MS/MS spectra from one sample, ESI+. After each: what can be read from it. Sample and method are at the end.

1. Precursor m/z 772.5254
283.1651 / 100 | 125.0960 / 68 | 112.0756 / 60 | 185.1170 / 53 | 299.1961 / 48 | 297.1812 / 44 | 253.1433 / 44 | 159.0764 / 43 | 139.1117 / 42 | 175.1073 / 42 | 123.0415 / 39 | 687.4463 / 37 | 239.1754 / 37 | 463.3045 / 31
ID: Small ions: 159.0764 C6H11N2O3+, 139.1117 C9H15O+, 125.0960 C8H13O+, 112.0756 C6H10NO+. Retention time: 495 s.

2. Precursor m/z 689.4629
549.4869 / 100 | 125.0961 / 78 C8H13O+ | 123.0805 / 32 C8H11O+ | 107.0855 / 30 C8H11+ | 149.0963 / 28 C10H13O+ | 167.1068 / 23 C10H15O2+ | 123.0414 / 19 | 109.1010 / 19 C8H13+ | 109.0647 / 16 C7H9O+ | 137.0959 / 16 C9H13O+ | 265.1798 / 15 C16H25O3+ | 247.1693 / 14 C16H23O2+ | 151.1116 / 12 C10H15O+ | 121.1010 / 12 C9H13+
ID: Ion formula probably C40H65O9+. Estimated probability 0.86. Retention time: 497 s.

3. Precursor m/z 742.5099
657.4360 / 100 C39H61O8+ (loss of CH11NO3) | 265.1798 / 49 C16H25O3+ | 125.0961 / 48 C8H13O+ | 660.2900 / 43 | 639.4254 / 43 C39H59O7+ (loss of CH13NO4) | 659.2868 / 35 | 675.4469 / 34 C39H63O9+ (loss of CH9NO2) | 461.3273 / 29 C28H45O5+ | 658.4396 / 27 | 621.4148 / 23 | 331.2267 / 22 C21H31O3+ | 515.3367 / 21 | 207.1379 / 19 C13H19O2+ | 247.1692 / 18 C16H23O2+
ID: [M+NH4]+ of C40H68O11; best candidate, uncertain: Nigericin, COC1CC(CC2CCC(C)C(C(C)C(=O)O)O2)OC2(OC(C)(C3CCC(C)(C4OC(C5OC(O)(CO)C(C)CC5C)CC4C)O3)CC2C)C1C. Estimated probability 0.52. Retention time: 497 s.
Candidates for C40H68O11 [M+NH4]+, with the chance of each: 0.52 Nigericin, COC1CC(CC2CCC(C)C(C(C)C(=O)O)O2)OC2(OC(C)(C3CCC(C)(C4OC(C5OC(O)(CO)C(C)CC5C)CC4C)O3)CC2C)C1C; 0.14 Abierixin, COC1CC(CC(O)CCC(C)C=C(C)C(=O)O)OC2(OC(C)(C3CCC(C)(C4OC(C5OC(O)(CO)C(C)CC5C)CC4C)O3)CC2C)C1C; 0.34 something else

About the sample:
Organism or sample type: Streptomyces sp.
MS platform: Q Exactive
Method: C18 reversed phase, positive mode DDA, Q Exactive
Extract: methanol
Medium: ISP-2 agar
Material: culture extract
Time: 14 days
Title: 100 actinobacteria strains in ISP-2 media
